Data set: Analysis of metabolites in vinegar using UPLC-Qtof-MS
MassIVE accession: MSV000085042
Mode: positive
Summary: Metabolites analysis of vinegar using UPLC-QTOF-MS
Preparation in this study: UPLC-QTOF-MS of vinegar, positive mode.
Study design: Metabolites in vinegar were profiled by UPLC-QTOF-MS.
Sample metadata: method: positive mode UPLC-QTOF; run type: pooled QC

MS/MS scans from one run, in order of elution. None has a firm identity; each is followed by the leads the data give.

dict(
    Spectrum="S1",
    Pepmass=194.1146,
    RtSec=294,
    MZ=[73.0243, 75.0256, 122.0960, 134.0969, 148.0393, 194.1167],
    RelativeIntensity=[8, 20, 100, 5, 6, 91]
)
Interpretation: Likely formula C11H15NO2 ([M+H]+, ion C11H16NO2+). This scan alone may not settle the call. (p = 0.76).
Assigned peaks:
- 122.0960 C8H12N+
- 134.0969 C9H12N+
- 194.1167 C11H16NO2+ precursor

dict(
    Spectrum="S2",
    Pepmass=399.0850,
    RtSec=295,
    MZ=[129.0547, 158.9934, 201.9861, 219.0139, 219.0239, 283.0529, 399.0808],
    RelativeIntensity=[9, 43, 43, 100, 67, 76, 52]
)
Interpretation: Candidate ion formulas, none certain: C16H19N2O8S+ 0.09. Precursor loses C6H12O6 to 219.0239.

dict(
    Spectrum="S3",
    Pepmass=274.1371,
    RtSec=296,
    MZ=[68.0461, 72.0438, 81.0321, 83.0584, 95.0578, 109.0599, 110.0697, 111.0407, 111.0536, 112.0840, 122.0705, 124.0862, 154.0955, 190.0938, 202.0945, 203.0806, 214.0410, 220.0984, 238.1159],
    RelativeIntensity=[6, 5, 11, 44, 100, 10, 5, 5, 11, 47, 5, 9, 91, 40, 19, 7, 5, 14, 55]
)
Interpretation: Likely formula C11H19N3O5 ([M+H]+, ion C11H20N3O5+). (p = 0.97).
Assigned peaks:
- 72.0438 C3H6NO+
- 81.0321 C5H5O+
- 83.0584 C4H7N2+
- 109.0599 C2H9N2O3+
- 110.0697 C5H8N3+
- 111.0536 C5H7N2O+
- 122.0705 C6H8N3+
- 124.0862 C6H10N3+
- 154.0955 C7H12N3O+
- 202.0945 C11H12N3O+
- 203.0806 C11H11N2O2+
- 238.1159 C11H16N3O3+

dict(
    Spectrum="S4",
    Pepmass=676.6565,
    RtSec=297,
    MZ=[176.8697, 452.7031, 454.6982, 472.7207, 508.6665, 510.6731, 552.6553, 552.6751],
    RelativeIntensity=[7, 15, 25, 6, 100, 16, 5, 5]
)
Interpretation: Reads as inorganic or metal-containing ion. (p = 0.80)

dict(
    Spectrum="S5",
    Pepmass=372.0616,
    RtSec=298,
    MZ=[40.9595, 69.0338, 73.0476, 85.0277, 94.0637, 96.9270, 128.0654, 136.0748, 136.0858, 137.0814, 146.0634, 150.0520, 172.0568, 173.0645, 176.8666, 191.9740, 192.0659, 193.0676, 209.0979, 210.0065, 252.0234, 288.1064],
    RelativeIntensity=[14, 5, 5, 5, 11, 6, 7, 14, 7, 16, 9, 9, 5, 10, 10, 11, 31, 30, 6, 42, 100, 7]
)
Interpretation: Candidate ion formulas, none certain: C15H13F3N3O3S+ 0.90. Top candidate: [M+H]+ of C15H12F3N3O3S. If C15H13F3N3O3S+: fragment formulas: 150.0520 C6H7F3N+, 94.0637 C6H8N+, 85.0277 C4H5O2+, 69.0338 C4H5O+.

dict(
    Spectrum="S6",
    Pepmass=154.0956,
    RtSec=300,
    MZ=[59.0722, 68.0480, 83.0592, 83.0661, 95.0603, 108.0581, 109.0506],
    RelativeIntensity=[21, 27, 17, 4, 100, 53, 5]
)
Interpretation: Tentatively N-Acetylhistamine, CC(=O)NCCc1c[nH]cn1 or a related isomer (C7H11N3O, [M+H]+). (p = 0.58).
Assigned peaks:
- 68.0480 C4H6N+
- 83.0592 C4H7N2+
- 95.0603 C5H7N2+
Possible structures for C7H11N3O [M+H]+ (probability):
- N-Acetylhistamine, CC(=O)NCCc1c[nH]cn1 0.27
- other 0.73

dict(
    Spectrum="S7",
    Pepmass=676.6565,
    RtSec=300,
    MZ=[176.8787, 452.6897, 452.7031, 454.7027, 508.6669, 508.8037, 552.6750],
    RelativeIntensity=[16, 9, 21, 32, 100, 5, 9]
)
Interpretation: Reads as inorganic or metal-containing ion. (p = 0.80)

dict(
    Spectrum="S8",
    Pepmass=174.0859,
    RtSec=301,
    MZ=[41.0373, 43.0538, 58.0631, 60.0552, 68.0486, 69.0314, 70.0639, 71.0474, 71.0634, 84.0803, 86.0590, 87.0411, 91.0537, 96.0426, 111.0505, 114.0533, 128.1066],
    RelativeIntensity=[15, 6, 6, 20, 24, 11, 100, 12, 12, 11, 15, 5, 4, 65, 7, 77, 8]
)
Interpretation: Likely formula C6H11N3O3 ([M+H]+, ion C6H12N3O3+). Likely class: Carboxylic acids and derivatives. (p = 0.84).
Assigned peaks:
- 41.0373 C3H5+
- 43.0538 C3H7+
- 58.0631 C3H8N+
- 68.0486 C4H6N+
- 70.0639 C4H8N+
- 84.0803 C5H10N+
- 86.0590 C4H8NO+
- 96.0426 C5H6NO+
- 114.0533 C5H8NO2+
Possible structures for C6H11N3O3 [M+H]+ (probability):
- 2-oxoarginine, N=C(N)NCCCC(=O)C(=O)O 0.47
- 5-(hydrazinylmethylideneamino)-2-oxopentanoic acid, NN=CNCCCC(=O)C(=O)O 0.04
- other 0.49

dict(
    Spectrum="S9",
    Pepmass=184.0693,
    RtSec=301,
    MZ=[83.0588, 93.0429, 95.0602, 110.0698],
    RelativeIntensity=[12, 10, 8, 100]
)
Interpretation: Tentatively 2-formamido-3-(1H-imidazol-5-yl)propanoic acid, O=CNC(Cc1cnc[nH]1)C(=O)O (C7H9N3O3, [M+H]+). (p = 0.63).
Assigned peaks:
- 83.0588 C4H7N2+
- 93.0429 C5H5N2+
- 95.0602 C5H7N2+
- 110.0698 C5H8N3+
Possible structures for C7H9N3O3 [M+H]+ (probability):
- 2-formamido-3-(1H-imidazol-5-yl)propanoic acid, O=CNC(Cc1cnc[nH]1)C(=O)O 0.63
- other 0.37

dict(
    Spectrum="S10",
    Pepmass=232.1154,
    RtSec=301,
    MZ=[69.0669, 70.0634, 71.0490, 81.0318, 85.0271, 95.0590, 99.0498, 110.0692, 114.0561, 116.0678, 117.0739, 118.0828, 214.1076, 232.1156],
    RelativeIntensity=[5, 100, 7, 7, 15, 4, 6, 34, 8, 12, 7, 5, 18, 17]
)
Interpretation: Precursor loses C6H10O5 to 70.0634. By mass alone: 70.0634 C4H8N+.

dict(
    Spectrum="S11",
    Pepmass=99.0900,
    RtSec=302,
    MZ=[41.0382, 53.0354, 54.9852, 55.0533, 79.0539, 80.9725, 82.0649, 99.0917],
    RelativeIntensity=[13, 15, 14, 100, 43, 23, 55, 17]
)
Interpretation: Likely formula C5H10N2 ([M+H]+, ion C5H11N2+). (p = 0.87).
Assigned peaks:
- 41.0382 C3H5+
- 55.0533 C4H7+
- 82.0649 C5H8N+
- 99.0917 C5H11N2+ precursor

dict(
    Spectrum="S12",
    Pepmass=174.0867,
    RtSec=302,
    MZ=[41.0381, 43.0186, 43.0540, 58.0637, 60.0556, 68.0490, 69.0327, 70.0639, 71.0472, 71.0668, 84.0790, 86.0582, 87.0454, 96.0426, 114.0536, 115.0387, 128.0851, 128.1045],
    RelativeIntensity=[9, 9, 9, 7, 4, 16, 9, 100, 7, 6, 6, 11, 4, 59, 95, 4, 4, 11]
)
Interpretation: Likely formula C6H11N3O3 ([M+H]+, ion C6H12N3O3+). Likely class: Carboxylic acids and derivatives. (p = 0.84).
Assigned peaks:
- 41.0381 C3H5+
- 43.0186 C2H3O+
- 43.0540 C3H7+
- 58.0637 C3H8N+
- 68.0490 C4H6N+
- 69.0327 C4H5O+
- 70.0639 C4H8N+
- 84.0790 C5H10N+
- 86.0582 C4H8NO+
- 87.0454 C4H7O2+
- 96.0426 C5H6NO+
- 114.0536 C5H8NO2+
- 115.0387 C5H7O3+
Possible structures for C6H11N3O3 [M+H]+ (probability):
- 2-oxoarginine, N=C(N)NCCCC(=O)C(=O)O 0.47
- 5-(hydrazinylmethylideneamino)-2-oxopentanoic acid, NN=CNCCCC(=O)C(=O)O 0.04
- other 0.49

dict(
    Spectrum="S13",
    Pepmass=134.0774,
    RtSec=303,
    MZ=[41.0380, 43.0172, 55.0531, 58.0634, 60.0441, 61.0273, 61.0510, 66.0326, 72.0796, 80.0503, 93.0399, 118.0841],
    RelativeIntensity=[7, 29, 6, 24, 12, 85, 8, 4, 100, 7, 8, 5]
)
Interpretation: By mass alone: 118.0841 C5H12NO2+.

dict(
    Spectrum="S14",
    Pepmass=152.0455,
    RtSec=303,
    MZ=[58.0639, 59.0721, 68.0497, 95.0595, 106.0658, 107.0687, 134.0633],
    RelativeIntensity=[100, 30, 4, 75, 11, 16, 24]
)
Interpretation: By mass alone: 58.0639 C3H8N+.

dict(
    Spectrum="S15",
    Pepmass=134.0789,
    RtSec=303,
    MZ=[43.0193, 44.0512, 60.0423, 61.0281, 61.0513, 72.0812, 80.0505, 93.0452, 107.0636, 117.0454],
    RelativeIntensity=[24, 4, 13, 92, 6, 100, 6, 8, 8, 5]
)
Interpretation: Candidate ion formulas, none certain: C5H12NO3+ 0.39. By mass alone: 61.0281 C2H5O2+, 60.0423 C2H6NO+.

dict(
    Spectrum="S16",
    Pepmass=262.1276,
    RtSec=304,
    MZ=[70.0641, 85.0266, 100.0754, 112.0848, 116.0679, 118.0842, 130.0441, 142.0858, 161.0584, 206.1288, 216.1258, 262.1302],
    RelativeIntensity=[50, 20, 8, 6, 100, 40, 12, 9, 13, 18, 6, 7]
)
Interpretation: By mass alone: 118.0842 C5H12NO2+, 70.0641 C4H8N+.

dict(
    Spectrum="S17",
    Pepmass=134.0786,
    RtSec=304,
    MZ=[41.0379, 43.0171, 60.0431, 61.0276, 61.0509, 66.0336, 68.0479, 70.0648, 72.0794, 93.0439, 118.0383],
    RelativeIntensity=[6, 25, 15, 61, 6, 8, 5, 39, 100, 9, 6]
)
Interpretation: Precursor loses C3H9NO2 to 43.0171. By mass alone: 72.0794 C4H10N+, 61.0276 C2H5O2+, 60.0431 C2H6NO+, 43.0171 C2H3O+, 41.0379 C3H5+.

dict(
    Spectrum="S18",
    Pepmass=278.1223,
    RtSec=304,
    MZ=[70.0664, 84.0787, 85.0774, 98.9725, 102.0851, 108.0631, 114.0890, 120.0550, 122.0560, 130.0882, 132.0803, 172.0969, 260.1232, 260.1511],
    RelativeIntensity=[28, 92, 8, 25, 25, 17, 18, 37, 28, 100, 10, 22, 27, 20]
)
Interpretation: By mass alone: 108.0631 C3H10NO3+, 84.0787 C5H10N+, 70.0664 C4H8N+.

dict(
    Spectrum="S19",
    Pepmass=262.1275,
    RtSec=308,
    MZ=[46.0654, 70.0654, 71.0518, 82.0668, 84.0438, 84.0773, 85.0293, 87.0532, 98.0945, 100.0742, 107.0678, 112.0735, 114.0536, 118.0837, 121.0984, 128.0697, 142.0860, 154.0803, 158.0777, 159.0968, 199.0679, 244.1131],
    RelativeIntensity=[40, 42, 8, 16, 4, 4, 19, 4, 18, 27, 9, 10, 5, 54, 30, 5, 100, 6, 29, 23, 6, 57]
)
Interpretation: The ion is C11H20NO6+. This scan alone may not settle the call. (p = 0.97).
Assigned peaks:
- 46.0654 C2H8N+
- 70.0654 C4H8N+
- 84.0438 C4H6NO+
- 85.0293 C4H5O2+
- 98.0945 C6H12N+
- 100.0742 C5H10NO+
- 107.0678 C4H11O3+
- 112.0735 C6H10NO+
- 114.0536 C5H8NO2+
- 118.0837 C5H12NO2+
- 128.0697 C6H10NO2+
- 142.0860 C7H12NO2+
Possible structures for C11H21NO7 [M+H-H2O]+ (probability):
- N-(1-Deoxy-1-fructosyl)valine, CC(C)C(NCC1(O)OC(CO)C(O)C1O)C(=O)O 0.14
- CC(C)C(NCC(=O)C(O)C(O)C(O)CO)C(=O)O 0.09
- N-(1-deoxy-fructopyranos-1-yl)-valine betaine, CC(C)C(NCC1(O)OCC(O)C(O)C1O)C(=O)O 0.04
- other 0.73
